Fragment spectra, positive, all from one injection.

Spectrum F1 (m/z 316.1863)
86.096:0.175 C5H12N+
132.102:0.073 C6H14NO2+
157.097:0.926 C7H13N2O2+
185.092:0.570 C8H13N2O3+
229.155:1.000 C11H21N2O3+ loss of C3H5NO2
298.175:0.042 C14H24N3O4+ loss of H2O
316.186:0.303 C14H26N3O5+ precursor
Which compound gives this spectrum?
Likely formula C14H25N3O5 ([M+H]+, ion C14H26N3O5+). Elutes at 1.2 min.
Chance of each structure for C14H25N3O5 [M+H]+: Ser-Pro-Ile, CCC(C)C(NC(=O)C1CCCN1C(=O)C(N)CO)C(=O)O 0.30; Ser-Pro-Leu, CC(C)CC(NC(=O)C1CCCN1C(=O)C(N)CO)C(=O)O 0.21; other 0.49

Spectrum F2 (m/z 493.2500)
84.044:0.534 C4H6NO+
86.060:0.398 C4H8NO+
86.097:0.459 C5H12N+
104.070:0.742 C4H10NO2+
120.081:0.573 C8H10N+
126.055:0.358 C6H8NO2+
129.066:0.333 C5H9N2O2+
144.066:0.681 C6H10NO3+
161.092:1.000 C6H13N2O3+
183.077:0.504 C8H11N2O3+
200.103:0.434 C8H14N3O3+
221.129:0.458 C12H17N2O2+
225.123:0.408 C11H17N2O3+
251.139:0.644 C13H19N2O3+
279.133:0.410
313.186:0.430
409.214:0.665
457.235:0.344
Identity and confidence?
Tentative composition C20H37N4O10+. A better scan would help confirm this. Elutes at 1.3 min.

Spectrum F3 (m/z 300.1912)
86.097:0.063 C5H12N+
141.102:0.459 C7H13N2O+
169.097:0.357 C8H13N2O2+
229.155:1.000 C11H21N2O3+ loss of C3H5NO
300.191:0.178 C14H26N3O4+ precursor
Which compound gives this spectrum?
Tentatively Ala-Pro-Ile, CCC(C)C(NC(=O)C1CCCN1C(=O)C(C)N)C(=O)O or a related isomer (C14H25N3O4, [M+H]+). Elutes at 1.2 min.
Chance of each structure for C14H25N3O4 [M+H]+: Ala-Pro-Ile, CCC(C)C(NC(=O)C1CCCN1C(=O)C(C)N)C(=O)O 0.39; Ala-Pro-Leu, CC(C)CC(NC(=O)C1CCCN1C(=O)C(C)N)C(=O)O 0.18; other 0.43

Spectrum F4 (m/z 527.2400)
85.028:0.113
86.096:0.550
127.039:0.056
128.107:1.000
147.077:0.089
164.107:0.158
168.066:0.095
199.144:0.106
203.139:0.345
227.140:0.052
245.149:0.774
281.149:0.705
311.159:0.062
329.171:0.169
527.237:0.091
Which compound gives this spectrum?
Small ions: 86.096 C5H12N+, 85.028 C4H5O2+. Possible markers: 86.096 (leucine or isoleucine immonium). No confident formula. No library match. Elutes at 1.3 min.

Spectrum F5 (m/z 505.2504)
86.096:0.141 C5H12N+
144.065:0.058 C6H10NO3+
155.082:0.180 C7H11N2O2+
195.076:0.088 C9H11N2O3+
196.061:0.072 C9H10NO4+
229.155:0.329 C11H21N2O3+
267.134:0.327 C13H19N2O4+
269.113:0.073 C12H17N2O5+
306.145:0.061
309.144:1.000 C15H21N2O5+
326.170:0.188 C15H24N3O5+
404.183:0.107 C20H26N3O6+
421.208:0.604
434.193:0.059 C21H28N3O7+ loss of H9NO3
451.219:0.073 C21H31N4O7+ loss of 3 H2O
452.201:0.076 C21H30N3O8+ loss of 2 H2O + NH3
469.230:0.322 C21H33N4O8+ loss of 2 H2O
487.242:0.066 C21H35N4O9+ loss of H2O
What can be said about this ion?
Tentative composition C21H37N4O10+. Elutes at 1.2 min.

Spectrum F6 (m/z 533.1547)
130.050:0.190 C5H8NO3+
162.022:0.105 C5H8NO3S+
166.050:0.122 C8H8NO3+
177.033:0.792
179.048:0.145
196.043:1.000 C9H10NO2S+
198.022:0.348 C8H8NO3S+
210.022:0.369 C9H8NO3S+
231.043:0.119
233.059:0.117
251.048:0.324
252.032:0.118
299.069:0.333 C12H15N2O5S+
337.049:0.138
354.076:0.128
372.085:0.117
426.097:0.124 C17H20N3O8S+
533.155:0.143 C20H29N4O11S+ precursor
Which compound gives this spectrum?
Likely formula C20H28N4O11S ([M+H]+, ion C20H29N4O11S+). Class: Carboxylic acids and derivatives. Elutes at 1.2 min.

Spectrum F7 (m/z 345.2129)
84.044:0.198 C4H6NO+
86.096:0.355 C5H12N+
91.054:0.045 C7H7+
101.071:0.052 C4H9N2O+
116.071:0.043 C5H10NO2+
119.049:0.045 C8H7O+
136.076:0.777 C8H10NO+
144.066:0.948 C6H10NO3+
157.134:0.321 C8H17N2O+
161.092:1.000 C6H13N2O3+
182.081:0.042 C9H12NO3+
185.128:0.055 C9H17N2O2+
Best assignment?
Likely formula C15H28N4O5 ([M+H]+, ion C15H29N4O5+). Class: Polypeptides. A better scan would help confirm this. Elutes at 1.1 min.

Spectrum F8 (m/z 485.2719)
84.045:0.353 C4H6NO+
86.097:0.103 C5H12N+
101.071:0.394 C4H9N2O+
116.071:0.111 C5H10NO2+
128.082:0.252 C5H10N3O+
129.066:0.320 C5H9N2O2+
146.092:0.251 C5H12N3O2+
196.145:0.128 C10H18N3O+
197.128:0.134 C10H17N2O2+
211.119:0.163 C9H15N4O2+
226.119:0.151 C10H16N3O3+
227.103:0.154
229.155:1.000 C11H21N2O3+
239.114:0.312
240.098:0.151 C10H14N3O4+
244.129:0.141 C10H18N3O4+
257.124:0.239 C10H17N4O4+
467.261:0.138 C21H35N6O6+ loss of H2O
Identity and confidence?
Likely formula C21H36N6O7 ([M+H]+, ion C21H37N6O7+). Elutes at 1.3 min.
Chance of each structure for C21H36N6O7 [M+H]+: CCC(C)C(NC(=O)C1CCCN1C(=O)C(CCC(N)=O)NC(=O)C(N)CCC(N)=O)C(=O)O (in silico) 0.11; CC(C)CC(NC(=O)C1CCCN1C(=O)C(CCC(N)=O)NC(=O)C(N)CCC(N)=O)C(=O)O (in silico) 0.06; other 0.83

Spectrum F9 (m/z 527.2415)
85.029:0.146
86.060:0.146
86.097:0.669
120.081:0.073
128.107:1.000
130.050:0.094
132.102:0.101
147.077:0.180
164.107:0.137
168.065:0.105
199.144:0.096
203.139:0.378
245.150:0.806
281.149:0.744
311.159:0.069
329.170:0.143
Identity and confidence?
Small ions: 130.050 C5H8NO3+, 120.081 C8H10N+, 86.097 C5H12N+, 86.060 C4H8NO+, 85.029 C4H5O2+. Possible markers: 86.097 (leucine or isoleucine immonium). No confident formula. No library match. Elutes at 1.3 min.

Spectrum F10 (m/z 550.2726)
84.045:1.000 C4H6NO+
86.097:0.455 C5H12N+
126.055:0.508 C6H8NO2+
129.066:0.634 C5H9N2O2+
132.102:0.416 C6H14NO2+
153.066:0.528 C7H9N2O2+
192.066:0.242 C10H10NO3+
197.128:0.301 C10H17N2O2+
219.077:0.333 C11H11N2O3+
237.087:0.285 C11H13N2O4+
240.098:0.926 C10H14N3O4+
242.150:0.261 C11H20N3O3+
243.133:0.534 C11H19N2O4+
264.098:0.414 C12H14N3O4+
370.209:0.502 C16H28N5O5+
383.157:0.269
412.221:0.337 C18H30N5O6+
430.231:0.259
Which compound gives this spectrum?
Likely formula C22H39N5O11 ([M+H]+, ion C22H40N5O11+). Elutes at 1.3 min.

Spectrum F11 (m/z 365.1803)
86.097:0.037 C5H12N+
89.071:0.170 C3H9N2O+
120.081:0.051 C8H10N+
128.107:0.068 C7H14NO+
155.043:0.312 C4H8N2NaO3+
166.050:0.065 C8H8NO3+
183.077:0.104 C8H11N2O3+
200.103:0.116 C8H14N3O3+
234.085:0.233 C9H13N3NaO3+
235.069:0.029 C9H12N2NaO4+
245.150:0.046
252.095:0.667 C9H15N3NaO4+
276.135:0.029 C14H18N3O3+ loss of CH8NNaO2
329.158:0.048
347.169:0.078 C15H24N4NaO4+ loss of H2O
348.154:0.030 C15H23N3NaO5+ loss of NH3
365.180:1.000 C15H26N4NaO5+ precursor
Best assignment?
Likely formula C15H26N4O5 ([M+Na]+, ion C15H26N4NaO5+). Elutes at 1.3 min.

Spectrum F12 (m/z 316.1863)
86.097:0.186 C5H12N+
116.071:0.111 C5H10NO2+
130.086:0.186 C6H12NO2+
132.102:0.060 C6H14NO2+
157.097:0.850 C7H13N2O2+
173.128:0.061 C8H17N2O2+
185.092:0.506 C8H13N2O3+
229.155:1.000 C11H21N2O3+ loss of C3H5NO2
298.175:0.049 C14H24N3O4+ loss of H2O
316.186:0.272 C14H26N3O5+ precursor
Annotation?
Likely formula C14H25N3O5 ([M+H]+, ion C14H26N3O5+). Elutes at 1.1 min.
Chance of each structure for C14H25N3O5 [M+H]+: Ser-Pro-Ile, CCC(C)C(NC(=O)C1CCCN1C(=O)C(N)CO)C(=O)O 0.30; Ser-Pro-Leu, CC(C)CC(NC(=O)C1CCCN1C(=O)C(N)CO)C(=O)O 0.21; other 0.49

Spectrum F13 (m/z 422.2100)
83.061:0.381 C4H7N2+
84.044:1.000 C4H6NO+
101.071:0.302 C4H9N2O+
120.081:0.662 C8H10N+
128.082:0.482 C5H10N3O+
129.066:0.925 C5H9N2O2+
146.092:0.209 C5H12N3O2+
166.086:0.703 C9H12NO2+
195.076:0.159 C9H11N2O3+
211.119:0.437 C11H17NO3+•
212.103:0.257 C9H14N3O3+
231.113:0.211 C13H15N2O2+
239.114:0.448 C9H19O7+
240.098:0.804 C12H16O5+•
257.124:0.209 C9H21O8+
277.118:0.291 C14H17N2O4+
387.166:0.164
404.193:0.650
Annotation?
Likely formula C17H31N3O9 ([M+H]+, ion C17H32N3O9+). A better scan would help confirm this. Elutes at 1.2 min.

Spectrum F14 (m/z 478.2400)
138.055:0.106 C7H8NO2+
157.097:0.103 C7H13N2O2+
185.093:0.104 C8H13N2O3+
204.087:0.117 C8H14NO5+
229.155:0.467 C11H21N2O3+
235.108:0.327 C12H15N2O3+
247.108:0.092 C13H15N2O3+
251.139:0.195 C13H19N2O3+
263.103:0.136
265.118:0.251
279.133:0.255
293.113:0.109
364.187:0.092 C18H26N3O5+
394.197:1.000 C19H28N3O6+ loss of CH8O4
424.208:0.269 C20H30N3O7+ loss of 3 H2O
442.219:0.235 C20H32N3O8+ loss of 2 H2O
460.229:0.129 C20H34N3O9+ loss of H2O
478.244:0.142 C20H36N3O10+ precursor
What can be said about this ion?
Tentative composition C20H36N3O10+. Elutes at 1.2 min.
Chance of each structure for C20H35N3O10 [M+H]+: CC(C)CC(NC(=O)C1CCCN1C(=O)C(CO)NCC(=O)C(O)C(O)C(O)CO)C(=O)O (in silico) 0.06; CCC(C)C(NC(=O)C1CCCN1C(=O)C(CO)NCC(=O)C(O)C(O)C(O)CO)C(=O)O (in silico) 0.04; other 0.90

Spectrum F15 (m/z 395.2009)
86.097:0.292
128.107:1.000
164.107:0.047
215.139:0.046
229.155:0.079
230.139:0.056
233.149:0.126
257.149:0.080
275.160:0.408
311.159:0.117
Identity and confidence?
Losses from the precursor: C6H10O5 to 233.149. Small ions: 86.097 C5H12N+. Possible markers: 86.097 (leucine or isoleucine immonium). Ranked ion formulas (unconfirmed): C16H31N2O9+, score 0.32. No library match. Elutes at 1.2 min.

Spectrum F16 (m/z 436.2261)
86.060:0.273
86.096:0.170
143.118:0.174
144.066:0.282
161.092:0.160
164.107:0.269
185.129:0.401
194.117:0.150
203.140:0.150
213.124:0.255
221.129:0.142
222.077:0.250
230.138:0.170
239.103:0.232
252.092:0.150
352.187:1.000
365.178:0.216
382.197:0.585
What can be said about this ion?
Small ions: 161.092 C6H13N2O3+, 144.066 C6H10NO3+, 86.096 C5H12N+, 86.060 C4H8NO+. Possible markers: 86.096 (leucine or isoleucine immonium). No confident formula. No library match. Elutes at 1.3 min.

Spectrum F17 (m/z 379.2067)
81.034:0.056 C5H5O+
86.097:0.344 C5H12N+
104.070:0.056 C4H10NO2+
158.081:0.057 C7H12NO3+
164.107:0.271 C10H14NO+
182.081:0.137 C9H12NO3+
194.117:0.067 C11H16NO2+
196.133:0.136 C11H18NO2+
212.128:0.134 C11H18NO3+
217.155:0.160 C10H21N2O3+
230.103:0.125 C10H16NO5+
230.139:0.249 C11H20NO4+
248.101:0.049
266.111:0.090
295.165:1.000 C15H23N2O4+ loss of CH8O4
325.175:0.124 C16H25N2O5+ loss of 3 H2O
343.187:0.601 C16H27N2O6+ loss of 2 H2O
361.197:0.150 C16H29N2O7+ loss of H2O
What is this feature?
Tentative composition C16H31N2O8+. Elutes at 1.3 min.

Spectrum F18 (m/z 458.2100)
86.096:0.054 C5H12N+
116.070:0.045 C5H10NO2+
183.074:0.107 C6H12N2NaO3+
183.149:0.025 C10H19N2O+
209.053:0.059 C7H10N2NaO4+
211.143:0.020 C11H19N2O2+
213.123:0.024 C10H17N2O3+
229.154:0.097 C11H21N2O3+
230.113:0.024 C9H16N3O4+
237.084:0.306 C9H14N2NaO4+
279.131:0.041 C12H20N2NaO4+
296.158:0.397 C12H23N3NaO4+
308.157:0.099 C13H23N3NaO4+
338.168:0.387 C14H25N3NaO5+
374.181:0.041 C17H28NO8+ loss of CH5N2NaO
422.190:0.082
458.211:1.000 C18H33N3NaO9+ precursor
Best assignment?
Tentative composition C18H33N3NaO9+. Elutes at 1.2 min.

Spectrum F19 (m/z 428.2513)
84.045:0.200 C4H6NO+
86.097:0.317 C5H12N+
89.071:0.136 C3H9N2O+
101.071:0.458 C4H9N2O+
116.071:0.124 C5H10NO2+
157.134:0.258 C8H17N2O+
183.076:0.120 C8H11N2O3+
185.128:0.167 C9H17N2O2+
187.108:0.263 C8H15N2O3+
211.143:0.089 C11H19N2O2+
213.123:0.274 C10H17N2O3+
214.126:0.106
215.139:0.480 C10H19N2O3+
226.119:0.228 C10H16N3O3+
227.103:0.236 C10H15N2O4+
229.155:1.000 C11H21N2O3+
313.186:0.102 C14H25N4O4+
315.175:0.122
Which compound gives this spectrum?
Tentative composition C19H34N5O6+. A better scan would help confirm this. Elutes at 1.2 min.

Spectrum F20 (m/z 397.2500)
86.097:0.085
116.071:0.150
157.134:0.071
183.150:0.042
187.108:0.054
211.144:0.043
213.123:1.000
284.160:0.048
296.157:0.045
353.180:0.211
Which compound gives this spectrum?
Small ions: 116.071 C5H10NO2+, 86.097 C5H12N+. Ranked ion formulas (unconfirmed): C24H33N2O3+, score 0.14. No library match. Elutes at 1.3 min.

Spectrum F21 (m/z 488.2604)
137.060:0.292 C8H9O2+
162.022:0.207
164.107:0.335 C10H14NO+
179.049:0.296 C13H7O+
181.086:0.272 C10H13O3+
194.118:0.482 C11H16NO2+
212.128:0.538 C11H18NO3+
213.123:0.698 C10H17N2O3+
230.139:0.938 C11H20NO4+
261.160:0.747 C15H21N2O2+
289.155:0.217
291.170:0.477 C16H23N2O3+
308.090:0.312
309.180:0.797 C16H25N2O4+
337.176:0.176 C17H25N2O5+
404.218:1.000 C21H30N3O5+ loss of CH8O4
434.229:0.529 C22H32N3O6+ loss of 3 H2O
452.239:0.900 C22H34N3O7+ loss of 2 H2O
Identity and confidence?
Likely formula C22H37N3O9 ([M+H]+, ion C22H38N3O9+). Elutes at 1.3 min.
Chance of each structure for C22H37N3O9 [M+H]+: CC(C)CC(NCC(=O)C(O)C(O)C(O)CO)C(=O)N1CCCC1C(=O)N1CCCC1C(=O)O (in silico) 0.09; CCC(C)C(NCC(=O)C(O)C(O)C(O)CO)C(=O)N1CCCC1C(=O)N1CCCC1C(=O)O (in silico) 0.05; other 0.86

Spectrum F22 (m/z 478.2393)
126.055:0.071 C6H8NO2+
157.097:0.110 C7H13N2O2+
185.092:0.100 C8H13N2O3+
204.087:0.170 C8H14NO5+
217.097:0.097 C12H13N2O2+
229.155:0.437 C11H21N2O3+
235.108:0.429 C12H15N2O3+
247.108:0.085 C13H15N2O3+
263.102:0.165
265.118:0.186
283.128:0.080 C13H19N2O5+
293.112:0.090
316.186:0.072 C14H26N3O5+
364.187:0.091 C18H26N3O5+
394.197:1.000 C19H28N3O6+ loss of CH8O4
424.208:0.247 C20H30N3O7+ loss of 3 H2O
442.218:0.266 C20H32N3O8+ loss of 2 H2O
460.228:0.162 C20H34N3O9+ loss of H2O
Which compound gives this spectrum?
Tentative composition C20H36N3O10+. Elutes at 1.3 min.
Chance of each structure for C20H35N3O10 [M+H]+: CC(C)CC(NC(=O)C1CCCN1C(=O)C(CO)NCC(=O)C(O)C(O)C(O)CO)C(=O)O (in silico) 0.06; CCC(C)C(NC(=O)C1CCCN1C(=O)C(CO)NCC(=O)C(O)C(O)C(O)CO)C(=O)O (in silico) 0.04; other 0.90

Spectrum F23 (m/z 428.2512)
84.044:0.176 C4H6NO+
86.096:0.214 C5H12N+
101.071:0.299 C4H9N2O+
129.066:0.080 C5H9N2O2+
145.049:0.061 C6H9O4+
157.134:0.177 C8H17N2O+
185.128:0.097 C9H17N2O2+
187.108:1.000 C8H15N2O3+
196.144:0.236 C10H18N3O+
197.129:0.223 C10H17N2O2+
213.123:0.075 C10H17N2O3+
214.155:0.307 C10H20N3O2+
224.139:0.147 C11H18N3O2+
226.119:0.171 C10H16N3O3+
227.103:0.126 C10H15N2O4+
229.155:0.301 C11H21N2O3+
242.149:0.088 C11H20N3O3+
313.186:0.071 C14H25N4O4+
Annotation?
Likely formula C19H33N5O6 ([M+H]+, ion C19H34N5O6+). Elutes at 1.3 min.

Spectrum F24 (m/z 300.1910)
86.096:0.174 C5H12N+
116.071:0.313 C5H10NO2+
141.102:0.493 C7H13N2O+
157.134:0.139 C8H17N2O+
169.097:0.335 C8H13N2O2+
229.155:1.000 C11H21N2O3+ loss of C3H5NO
300.191:0.178 C14H26N3O4+ precursor
Annotation?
Tentatively Ala-Pro-Ile, CCC(C)C(NC(=O)C1CCCN1C(=O)C(C)N)C(=O)O or a related isomer (C14H25N3O4, [M+H]+). Elutes at 1.3 min.
Chance of each structure for C14H25N3O4 [M+H]+: Ala-Pro-Ile, CCC(C)C(NC(=O)C1CCCN1C(=O)C(C)N)C(=O)O 0.29; Ala-Ile-Pro, CCC(C)C(NC(=O)C(C)N)C(=O)N1CCCC1C(=O)O 0.09; Ala-Pro-Leu, CC(C)CC(NC(=O)C1CCCN1C(=O)C(C)N)C(=O)O 0.06; Ala-Leu-Pro, CC(C)CC(NC(=O)C(C)N)C(=O)N1CCCC1C(=O)O 0.04; other 0.52

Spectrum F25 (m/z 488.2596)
86.097:0.123 C5H12N+
116.070:0.144 C5H10NO2+
137.060:0.130 C8H9O2+
164.107:0.290 C10H14NO+
179.048:0.130 C13H7O+
181.086:0.122 C10H13O3+
194.117:0.432 C11H16NO2+
212.128:0.418 C11H18NO3+
213.123:0.775 C10H17N2O3+
230.139:0.930 C11H20NO4+
261.160:0.723 C15H21N2O2+
289.154:0.210
291.169:0.434 C16H23N2O3+
309.180:0.752 C16H25N2O4+
337.175:0.151 C17H25N2O5+
404.218:1.000 C21H30N3O5+ loss of CH8O4
434.229:0.442 C22H32N3O6+ loss of 3 H2O
452.239:0.886 C22H34N3O7+ loss of 2 H2O
Best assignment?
Likely formula C22H37N3O9 ([M+H]+, ion C22H38N3O9+). Elutes at 1.2 min.
Chance of each structure for C22H37N3O9 [M+H]+: CC(C)CC(NCC(=O)C(O)C(O)C(O)CO)C(=O)N1CCCC1C(=O)N1CCCC1C(=O)O (in silico) 0.09; CCC(C)C(NCC(=O)C(O)C(O)C(O)CO)C(=O)N1CCCC1C(=O)N1CCCC1C(=O)O (in silico) 0.05; other 0.86

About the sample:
Organism or sample type: Zea mays, Bacillus subtilis
MS platform: Q-Exactive
Preparation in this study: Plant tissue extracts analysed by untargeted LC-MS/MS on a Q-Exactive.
Time: time point T1
Material: seed
Title: Corn Time Laps II
Keywords: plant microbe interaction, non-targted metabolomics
